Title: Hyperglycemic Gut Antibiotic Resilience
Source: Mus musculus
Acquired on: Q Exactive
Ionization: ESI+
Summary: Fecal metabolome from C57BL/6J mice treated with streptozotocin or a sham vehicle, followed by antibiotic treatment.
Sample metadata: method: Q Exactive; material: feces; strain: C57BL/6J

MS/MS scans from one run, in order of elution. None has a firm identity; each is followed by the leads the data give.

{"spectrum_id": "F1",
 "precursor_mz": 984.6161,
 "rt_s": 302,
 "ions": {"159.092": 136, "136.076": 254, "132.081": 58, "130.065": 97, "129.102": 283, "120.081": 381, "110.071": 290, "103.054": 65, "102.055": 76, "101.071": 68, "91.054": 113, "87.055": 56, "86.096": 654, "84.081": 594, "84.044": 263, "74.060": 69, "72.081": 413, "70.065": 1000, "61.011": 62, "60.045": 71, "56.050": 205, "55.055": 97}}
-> Low-mass fragments fit 159.092 C10H11N2+, 132.081 C9H10N+, 130.065 C9H8N+, 103.054 C8H7+, 102.055 C4H8NO2+, 101.071 C4H9N2O+, 91.054 C7H7+, 87.055 C3H7N2O+, 86.096 C5H12N+, 84.081 C5H10N+, 84.044 C4H6NO+, 74.060 C3H8NO+, 72.081 C4H10N+, 70.065 C4H8N+, 60.045 C2H6NO+, 56.050 C3H6N+, 55.055 C4H7+. Possible markers: 86.096 (leucine or isoleucine immonium), 84.081 (lysine or pipecolate immonium), 84.044 (glutamate or glutamine fragment).

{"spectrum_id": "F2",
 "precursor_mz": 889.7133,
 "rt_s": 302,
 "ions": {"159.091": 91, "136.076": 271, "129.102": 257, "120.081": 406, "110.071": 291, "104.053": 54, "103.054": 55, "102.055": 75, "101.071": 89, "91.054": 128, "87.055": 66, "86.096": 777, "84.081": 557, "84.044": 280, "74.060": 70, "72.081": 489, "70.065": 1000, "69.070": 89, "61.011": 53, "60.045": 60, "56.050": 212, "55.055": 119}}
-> Low-mass fragments fit 159.091 C10H11N2+, 110.071 C5H8N3+, 103.054 C8H7+, 102.055 C4H8NO2+, 101.071 C4H9N2O+, 91.054 C7H7+, 87.055 C3H7N2O+, 86.096 C5H12N+, 84.081 C5H10N+, 84.044 C4H6NO+, 74.060 C3H8NO+, 72.081 C4H10N+, 70.065 C4H8N+, 69.070 C5H9+, 60.045 C2H6NO+, 56.050 C3H6N+, 55.055 C4H7+. Possible markers: 110.071 (histidine immonium), 86.096 (leucine or isoleucine immonium), 84.081 (lysine or pipecolate immonium).

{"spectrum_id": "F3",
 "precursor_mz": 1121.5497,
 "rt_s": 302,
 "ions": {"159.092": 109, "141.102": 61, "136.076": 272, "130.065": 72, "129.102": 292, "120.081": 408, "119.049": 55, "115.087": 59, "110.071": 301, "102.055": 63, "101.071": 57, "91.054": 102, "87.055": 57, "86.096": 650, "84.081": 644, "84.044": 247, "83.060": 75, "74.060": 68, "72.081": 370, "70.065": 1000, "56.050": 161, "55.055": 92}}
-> Low-mass fragments fit 159.092 C10H11N2+, 141.102 C7H13N2O+, 130.065 C9H8N+, 115.087 C5H11N2O+, 110.071 C5H8N3+, 102.055 C4H8NO2+, 101.071 C4H9N2O+, 91.054 C7H7+, 87.055 C3H7N2O+, 86.096 C5H12N+, 84.081 C5H10N+, 84.044 C4H6NO+, 83.060 C4H7N2+, 74.060 C3H8NO+, 72.081 C4H10N+, 70.065 C4H8N+, 56.050 C3H6N+, 55.055 C4H7+. Possible markers: 110.071 (histidine immonium), 86.096 (leucine or isoleucine immonium), 84.081 (lysine or pipecolate immonium).

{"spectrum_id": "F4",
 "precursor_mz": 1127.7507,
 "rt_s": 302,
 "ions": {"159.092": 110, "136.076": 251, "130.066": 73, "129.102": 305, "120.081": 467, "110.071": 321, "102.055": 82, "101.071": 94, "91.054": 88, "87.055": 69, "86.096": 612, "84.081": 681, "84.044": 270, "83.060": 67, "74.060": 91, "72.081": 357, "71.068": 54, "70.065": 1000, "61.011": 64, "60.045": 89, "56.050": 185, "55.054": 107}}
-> Low-mass fragments fit 159.092 C10H11N2+, 130.066 C9H8N+, 110.071 C5H8N3+, 102.055 C4H8NO2+, 101.071 C4H9N2O+, 91.054 C7H7+, 87.055 C3H7N2O+, 86.096 C5H12N+, 84.081 C5H10N+, 84.044 C4H6NO+, 83.060 C4H7N2+, 74.060 C3H8NO+, 72.081 C4H10N+, 70.065 C4H8N+, 60.045 C2H6NO+, 56.050 C3H6N+, 55.054 C4H7+. Possible markers: 110.071 (histidine immonium), 86.096 (leucine or isoleucine immonium), 84.081 (lysine or pipecolate immonium).

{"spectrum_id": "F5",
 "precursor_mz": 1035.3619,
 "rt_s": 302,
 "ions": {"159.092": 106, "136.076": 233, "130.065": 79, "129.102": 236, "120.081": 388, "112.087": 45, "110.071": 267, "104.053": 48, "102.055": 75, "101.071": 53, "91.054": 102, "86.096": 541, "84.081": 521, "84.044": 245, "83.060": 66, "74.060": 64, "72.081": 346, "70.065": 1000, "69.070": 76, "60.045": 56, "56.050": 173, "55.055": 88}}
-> Low-mass fragments fit 159.092 C10H11N2+, 130.065 C9H8N+, 110.071 C5H8N3+, 102.055 C4H8NO2+, 101.071 C4H9N2O+, 91.054 C7H7+, 86.096 C5H12N+, 84.081 C5H10N+, 84.044 C4H6NO+, 83.060 C4H7N2+, 74.060 C3H8NO+, 72.081 C4H10N+, 70.065 C4H8N+, 69.070 C5H9+, 60.045 C2H6NO+, 56.050 C3H6N+, 55.055 C4H7+. Possible markers: 110.071 (histidine immonium), 86.096 (leucine or isoleucine immonium), 84.081 (lysine or pipecolate immonium).

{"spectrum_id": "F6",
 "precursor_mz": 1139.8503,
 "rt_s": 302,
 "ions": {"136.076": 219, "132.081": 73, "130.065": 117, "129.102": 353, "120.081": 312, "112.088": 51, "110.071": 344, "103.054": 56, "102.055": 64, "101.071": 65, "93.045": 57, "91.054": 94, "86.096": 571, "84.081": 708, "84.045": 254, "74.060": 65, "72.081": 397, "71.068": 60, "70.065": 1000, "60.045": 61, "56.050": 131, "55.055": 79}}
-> Low-mass fragments fit 132.081 C9H10N+, 130.065 C9H8N+, 110.071 C5H8N3+, 103.054 C8H7+, 102.055 C4H8NO2+, 101.071 C4H9N2O+, 93.045 C5H5N2+, 91.054 C7H7+, 86.096 C5H12N+, 84.081 C5H10N+, 84.045 C4H6NO+, 74.060 C3H8NO+, 72.081 C4H10N+, 70.065 C4H8N+, 60.045 C2H6NO+, 56.050 C3H6N+, 55.055 C4H7+. Possible markers: 110.071 (histidine immonium), 86.096 (leucine or isoleucine immonium), 84.081 (lysine or pipecolate immonium).

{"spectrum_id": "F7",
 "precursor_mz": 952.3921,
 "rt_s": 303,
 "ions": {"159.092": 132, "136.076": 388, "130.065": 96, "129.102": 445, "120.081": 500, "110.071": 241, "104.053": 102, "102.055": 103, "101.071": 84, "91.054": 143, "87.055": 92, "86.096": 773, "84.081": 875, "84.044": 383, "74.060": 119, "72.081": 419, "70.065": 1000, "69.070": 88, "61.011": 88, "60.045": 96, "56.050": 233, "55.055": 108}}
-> Low-mass fragments fit 159.092 C10H11N2+, 130.065 C9H8N+, 110.071 C5H8N3+, 102.055 C4H8NO2+, 101.071 C4H9N2O+, 91.054 C7H7+, 87.055 C3H7N2O+, 86.096 C5H12N+, 84.081 C5H10N+, 84.044 C4H6NO+, 74.060 C3H8NO+, 72.081 C4H10N+, 70.065 C4H8N+, 69.070 C5H9+, 60.045 C2H6NO+, 56.050 C3H6N+, 55.055 C4H7+. Possible markers: 110.071 (histidine immonium), 86.096 (leucine or isoleucine immonium), 84.081 (lysine or pipecolate immonium).

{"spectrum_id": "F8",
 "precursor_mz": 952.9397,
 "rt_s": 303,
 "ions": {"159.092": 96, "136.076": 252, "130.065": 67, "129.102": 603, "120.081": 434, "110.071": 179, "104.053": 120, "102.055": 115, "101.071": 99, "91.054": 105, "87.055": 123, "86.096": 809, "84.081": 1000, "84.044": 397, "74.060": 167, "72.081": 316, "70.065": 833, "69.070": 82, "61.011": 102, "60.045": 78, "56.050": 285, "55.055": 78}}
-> Low-mass fragments fit 159.092 C10H11N2+, 130.065 C9H8N+, 110.071 C5H8N3+, 102.055 C4H8NO2+, 101.071 C4H9N2O+, 91.054 C7H7+, 87.055 C3H7N2O+, 86.096 C5H12N+, 84.081 C5H10N+, 84.044 C4H6NO+, 74.060 C3H8NO+, 72.081 C4H10N+, 70.065 C4H8N+, 69.070 C5H9+, 60.045 C2H6NO+, 56.050 C3H6N+, 55.055 C4H7+. Possible markers: 110.071 (histidine immonium), 86.096 (leucine or isoleucine immonium), 84.081 (lysine or pipecolate immonium).

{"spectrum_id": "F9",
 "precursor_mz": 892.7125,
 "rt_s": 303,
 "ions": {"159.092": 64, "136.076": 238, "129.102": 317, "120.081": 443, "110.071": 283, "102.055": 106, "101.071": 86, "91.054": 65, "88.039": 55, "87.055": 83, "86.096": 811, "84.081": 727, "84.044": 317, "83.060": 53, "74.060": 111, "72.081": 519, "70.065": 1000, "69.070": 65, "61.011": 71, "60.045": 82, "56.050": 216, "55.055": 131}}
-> Low-mass fragments fit 159.092 C10H11N2+, 102.055 C4H8NO2+, 101.071 C4H9N2O+, 91.054 C7H7+, 88.039 C3H6NO2+, 87.055 C3H7N2O+, 86.096 C5H12N+, 84.081 C5H10N+, 84.044 C4H6NO+, 83.060 C4H7N2+, 74.060 C3H8NO+, 72.081 C4H10N+, 70.065 C4H8N+, 69.070 C5H9+, 60.045 C2H6NO+, 56.050 C3H6N+, 55.055 C4H7+. Possible markers: 86.096 (leucine or isoleucine immonium), 84.081 (lysine or pipecolate immonium), 84.044 (glutamate or glutamine fragment).

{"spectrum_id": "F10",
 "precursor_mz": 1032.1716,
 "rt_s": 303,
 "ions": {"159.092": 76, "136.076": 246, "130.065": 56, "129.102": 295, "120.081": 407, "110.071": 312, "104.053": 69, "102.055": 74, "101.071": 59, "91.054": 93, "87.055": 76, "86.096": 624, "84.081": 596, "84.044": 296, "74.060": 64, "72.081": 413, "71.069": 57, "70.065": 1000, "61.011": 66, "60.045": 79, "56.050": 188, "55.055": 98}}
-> Low-mass fragments fit 159.092 C10H11N2+, 130.065 C9H8N+, 102.055 C4H8NO2+, 101.071 C4H9N2O+, 91.054 C7H7+, 87.055 C3H7N2O+, 86.096 C5H12N+, 84.081 C5H10N+, 84.044 C4H6NO+, 74.060 C3H8NO+, 72.081 C4H10N+, 70.065 C4H8N+, 60.045 C2H6NO+, 56.050 C3H6N+, 55.055 C4H7+. Possible markers: 86.096 (leucine or isoleucine immonium), 84.081 (lysine or pipecolate immonium), 84.044 (glutamate or glutamine fragment).

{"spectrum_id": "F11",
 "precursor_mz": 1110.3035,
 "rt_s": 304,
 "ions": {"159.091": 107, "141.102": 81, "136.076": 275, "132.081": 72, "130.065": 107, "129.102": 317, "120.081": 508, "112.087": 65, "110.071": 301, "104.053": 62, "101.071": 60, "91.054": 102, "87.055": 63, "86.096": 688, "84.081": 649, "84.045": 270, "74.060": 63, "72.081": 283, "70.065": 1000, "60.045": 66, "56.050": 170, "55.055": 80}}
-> Low-mass fragments fit 159.091 C10H11N2+, 132.081 C9H10N+, 130.065 C9H8N+, 112.087 C5H10N3+, 101.071 C4H9N2O+, 91.054 C7H7+, 87.055 C3H7N2O+, 86.096 C5H12N+, 84.081 C5H10N+, 84.045 C4H6NO+, 74.060 C3H8NO+, 72.081 C4H10N+, 70.065 C4H8N+, 60.045 C2H6NO+, 56.050 C3H6N+, 55.055 C4H7+. Possible markers: 86.096 (leucine or isoleucine immonium), 84.081 (lysine or pipecolate immonium), 84.045 (glutamate or glutamine fragment).

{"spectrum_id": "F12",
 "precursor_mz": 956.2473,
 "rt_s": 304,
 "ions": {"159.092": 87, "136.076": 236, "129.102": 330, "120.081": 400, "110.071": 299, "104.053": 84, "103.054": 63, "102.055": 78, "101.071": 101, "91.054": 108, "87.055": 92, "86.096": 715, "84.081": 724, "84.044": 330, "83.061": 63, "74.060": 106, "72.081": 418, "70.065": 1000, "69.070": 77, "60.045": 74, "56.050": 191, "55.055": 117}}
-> Low-mass fragments fit 159.092 C10H11N2+, 103.054 C8H7+, 102.055 C4H8NO2+, 101.071 C4H9N2O+, 91.054 C7H7+, 87.055 C3H7N2O+, 86.096 C5H12N+, 84.081 C5H10N+, 84.044 C4H6NO+, 83.061 C4H7N2+, 74.060 C3H8NO+, 72.081 C4H10N+, 70.065 C4H8N+, 69.070 C5H9+, 60.045 C2H6NO+, 56.050 C3H6N+, 55.055 C4H7+. Possible markers: 86.096 (leucine or isoleucine immonium), 84.081 (lysine or pipecolate immonium), 84.044 (glutamate or glutamine fragment).

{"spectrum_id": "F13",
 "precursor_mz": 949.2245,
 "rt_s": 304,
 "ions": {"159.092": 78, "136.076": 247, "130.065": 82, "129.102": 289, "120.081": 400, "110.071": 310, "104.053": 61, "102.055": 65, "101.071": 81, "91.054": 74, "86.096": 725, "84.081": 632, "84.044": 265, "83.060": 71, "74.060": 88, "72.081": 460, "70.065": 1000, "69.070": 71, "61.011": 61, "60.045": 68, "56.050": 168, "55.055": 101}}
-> Low-mass fragments fit 159.092 C10H11N2+, 130.065 C9H8N+, 110.071 C5H8N3+, 102.055 C4H8NO2+, 101.071 C4H9N2O+, 91.054 C7H7+, 86.096 C5H12N+, 84.081 C5H10N+, 84.044 C4H6NO+, 83.060 C4H7N2+, 74.060 C3H8NO+, 72.081 C4H10N+, 70.065 C4H8N+, 69.070 C5H9+, 60.045 C2H6NO+, 56.050 C3H6N+, 55.055 C4H7+. Possible markers: 110.071 (histidine immonium), 86.096 (leucine or isoleucine immonium), 84.081 (lysine or pipecolate immonium).

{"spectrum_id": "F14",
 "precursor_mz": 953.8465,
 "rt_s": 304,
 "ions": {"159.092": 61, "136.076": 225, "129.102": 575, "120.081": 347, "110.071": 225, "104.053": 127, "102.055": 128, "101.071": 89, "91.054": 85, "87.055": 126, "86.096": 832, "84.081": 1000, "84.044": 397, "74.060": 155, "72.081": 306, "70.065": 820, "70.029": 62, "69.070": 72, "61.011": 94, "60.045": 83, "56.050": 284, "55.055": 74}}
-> Low-mass fragments fit 159.092 C10H11N2+, 110.071 C5H8N3+, 102.055 C4H8NO2+, 101.071 C4H9N2O+, 91.054 C7H7+, 87.055 C3H7N2O+, 86.096 C5H12N+, 84.081 C5H10N+, 84.044 C4H6NO+, 74.060 C3H8NO+, 72.081 C4H10N+, 70.065 C4H8N+, 70.029 C3H4NO+, 69.070 C5H9+, 60.045 C2H6NO+, 56.050 C3H6N+, 55.055 C4H7+. Possible markers: 110.071 (histidine immonium), 86.096 (leucine or isoleucine immonium), 84.081 (lysine or pipecolate immonium).

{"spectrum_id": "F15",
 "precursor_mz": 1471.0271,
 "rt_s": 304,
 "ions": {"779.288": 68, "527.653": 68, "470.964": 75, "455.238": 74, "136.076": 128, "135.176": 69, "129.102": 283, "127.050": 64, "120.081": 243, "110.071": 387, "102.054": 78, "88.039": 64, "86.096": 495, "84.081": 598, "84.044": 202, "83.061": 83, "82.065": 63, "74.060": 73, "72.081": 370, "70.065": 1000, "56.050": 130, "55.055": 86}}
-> Low-mass fragments fit 127.050 C5H7N2O2+, 102.054 C4H8NO2+, 88.039 C3H6NO2+, 86.096 C5H12N+, 84.081 C5H10N+, 84.044 C4H6NO+, 83.061 C4H7N2+, 82.065 C5H8N+, 74.060 C3H8NO+, 72.081 C4H10N+, 70.065 C4H8N+, 56.050 C3H6N+, 55.055 C4H7+. Possible markers: 86.096 (leucine or isoleucine immonium), 84.081 (lysine or pipecolate immonium), 84.044 (glutamate or glutamine fragment).

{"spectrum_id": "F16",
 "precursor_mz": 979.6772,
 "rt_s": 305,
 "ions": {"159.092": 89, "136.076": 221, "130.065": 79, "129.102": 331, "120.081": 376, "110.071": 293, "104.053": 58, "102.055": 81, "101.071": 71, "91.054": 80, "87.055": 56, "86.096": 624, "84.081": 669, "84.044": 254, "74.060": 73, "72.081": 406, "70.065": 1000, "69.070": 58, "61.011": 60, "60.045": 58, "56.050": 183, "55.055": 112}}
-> Low-mass fragments fit 159.092 C10H11N2+, 130.065 C9H8N+, 102.055 C4H8NO2+, 101.071 C4H9N2O+, 91.054 C7H7+, 87.055 C3H7N2O+, 86.096 C5H12N+, 84.081 C5H10N+, 84.044 C4H6NO+, 74.060 C3H8NO+, 72.081 C4H10N+, 70.065 C4H8N+, 69.070 C5H9+, 60.045 C2H6NO+, 56.050 C3H6N+, 55.055 C4H7+. Possible markers: 86.096 (leucine or isoleucine immonium), 84.081 (lysine or pipecolate immonium), 84.044 (glutamate or glutamine fragment).

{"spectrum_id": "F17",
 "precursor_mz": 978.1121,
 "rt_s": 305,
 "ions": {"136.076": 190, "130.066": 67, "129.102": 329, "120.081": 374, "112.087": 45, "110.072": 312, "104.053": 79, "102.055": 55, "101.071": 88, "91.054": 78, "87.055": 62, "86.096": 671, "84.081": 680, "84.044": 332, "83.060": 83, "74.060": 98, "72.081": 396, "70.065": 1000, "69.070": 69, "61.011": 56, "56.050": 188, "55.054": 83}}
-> Low-mass fragments fit 130.066 C9H8N+, 102.055 C4H8NO2+, 101.071 C4H9N2O+, 91.054 C7H7+, 87.055 C3H7N2O+, 86.096 C5H12N+, 84.081 C5H10N+, 84.044 C4H6NO+, 83.060 C4H7N2+, 74.060 C3H8NO+, 72.081 C4H10N+, 70.065 C4H8N+, 69.070 C5H9+, 56.050 C3H6N+, 55.054 C4H7+. Possible markers: 86.096 (leucine or isoleucine immonium), 84.081 (lysine or pipecolate immonium), 84.044 (glutamate or glutamine fragment).

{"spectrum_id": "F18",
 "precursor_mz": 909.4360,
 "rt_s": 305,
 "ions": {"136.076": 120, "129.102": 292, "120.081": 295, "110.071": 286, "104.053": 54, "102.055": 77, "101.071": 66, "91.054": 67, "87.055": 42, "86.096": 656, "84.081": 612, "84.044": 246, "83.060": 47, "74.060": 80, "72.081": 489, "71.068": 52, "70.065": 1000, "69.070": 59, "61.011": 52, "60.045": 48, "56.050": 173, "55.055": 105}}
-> Low-mass fragments fit 110.071 C5H8N3+, 102.055 C4H8NO2+, 101.071 C4H9N2O+, 91.054 C7H7+, 86.096 C5H12N+, 84.081 C5H10N+, 84.044 C4H6NO+, 74.060 C3H8NO+, 72.081 C4H10N+, 70.065 C4H8N+, 69.070 C5H9+, 56.050 C3H6N+, 55.055 C4H7+. Possible markers: 110.071 (histidine immonium), 86.096 (leucine or isoleucine immonium), 84.081 (lysine or pipecolate immonium).

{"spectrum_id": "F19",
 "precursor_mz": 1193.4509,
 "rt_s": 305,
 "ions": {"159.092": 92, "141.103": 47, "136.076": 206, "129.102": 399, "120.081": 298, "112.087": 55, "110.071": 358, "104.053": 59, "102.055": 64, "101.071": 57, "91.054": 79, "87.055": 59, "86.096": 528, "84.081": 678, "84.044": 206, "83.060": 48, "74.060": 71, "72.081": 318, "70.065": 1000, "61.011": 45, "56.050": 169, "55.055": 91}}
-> Low-mass fragments fit 159.092 C10H11N2+, 112.087 C5H10N3+, 110.071 C5H8N3+, 102.055 C4H8NO2+, 101.071 C4H9N2O+, 91.054 C7H7+, 87.055 C3H7N2O+, 86.096 C5H12N+, 84.081 C5H10N+, 84.044 C4H6NO+, 74.060 C3H8NO+, 72.081 C4H10N+, 70.065 C4H8N+, 56.050 C3H6N+, 55.055 C4H7+. Possible markers: 110.071 (histidine immonium), 86.096 (leucine or isoleucine immonium), 84.081 (lysine or pipecolate immonium).

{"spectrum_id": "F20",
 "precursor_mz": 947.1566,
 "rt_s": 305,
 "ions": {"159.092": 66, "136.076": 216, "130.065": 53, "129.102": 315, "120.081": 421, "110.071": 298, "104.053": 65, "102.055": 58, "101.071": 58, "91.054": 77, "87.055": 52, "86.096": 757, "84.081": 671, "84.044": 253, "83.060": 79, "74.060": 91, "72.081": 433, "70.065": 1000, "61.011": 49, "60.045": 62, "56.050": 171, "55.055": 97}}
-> Low-mass fragments fit 159.092 C10H11N2+, 130.065 C9H8N+, 102.055 C4H8NO2+, 101.071 C4H9N2O+, 91.054 C7H7+, 87.055 C3H7N2O+, 86.096 C5H12N+, 84.081 C5H10N+, 84.044 C4H6NO+, 83.060 C4H7N2+, 74.060 C3H8NO+, 72.081 C4H10N+, 70.065 C4H8N+, 60.045 C2H6NO+, 56.050 C3H6N+, 55.055 C4H7+. Possible markers: 86.096 (leucine or isoleucine immonium), 84.081 (lysine or pipecolate immonium), 84.044 (glutamate or glutamine fragment).

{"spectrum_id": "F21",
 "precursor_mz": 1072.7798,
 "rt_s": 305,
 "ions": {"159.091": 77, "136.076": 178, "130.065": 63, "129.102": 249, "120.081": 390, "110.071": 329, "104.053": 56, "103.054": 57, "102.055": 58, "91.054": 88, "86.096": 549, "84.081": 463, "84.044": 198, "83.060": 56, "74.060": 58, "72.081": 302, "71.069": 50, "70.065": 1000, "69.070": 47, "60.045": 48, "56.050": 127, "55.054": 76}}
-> Low-mass fragments fit 159.091 C10H11N2+, 130.065 C9H8N+, 103.054 C8H7+, 102.055 C4H8NO2+, 91.054 C7H7+, 86.096 C5H12N+, 84.081 C5H10N+, 84.044 C4H6NO+, 83.060 C4H7N2+, 74.060 C3H8NO+, 72.081 C4H10N+, 70.065 C4H8N+, 56.050 C3H6N+, 55.054 C4H7+. Possible markers: 86.096 (leucine or isoleucine immonium), 84.081 (lysine or pipecolate immonium), 84.044 (glutamate or glutamine fragment).

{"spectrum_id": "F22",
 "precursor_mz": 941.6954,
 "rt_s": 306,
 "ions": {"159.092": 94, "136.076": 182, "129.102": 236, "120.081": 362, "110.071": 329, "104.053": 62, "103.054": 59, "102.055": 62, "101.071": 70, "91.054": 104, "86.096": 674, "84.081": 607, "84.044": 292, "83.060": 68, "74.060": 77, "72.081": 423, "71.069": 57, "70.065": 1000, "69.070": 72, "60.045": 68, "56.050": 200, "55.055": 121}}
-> Low-mass fragments fit 159.092 C10H11N2+, 110.071 C5H8N3+, 103.054 C8H7+, 102.055 C4H8NO2+, 101.071 C4H9N2O+, 91.054 C7H7+, 86.096 C5H12N+, 84.081 C5H10N+, 84.044 C4H6NO+, 83.060 C4H7N2+, 74.060 C3H8NO+, 72.081 C4H10N+, 70.065 C4H8N+, 69.070 C5H9+, 60.045 C2H6NO+, 56.050 C3H6N+, 55.055 C4H7+. Possible markers: 110.071 (histidine immonium), 86.096 (leucine or isoleucine immonium), 84.081 (lysine or pipecolate immonium).
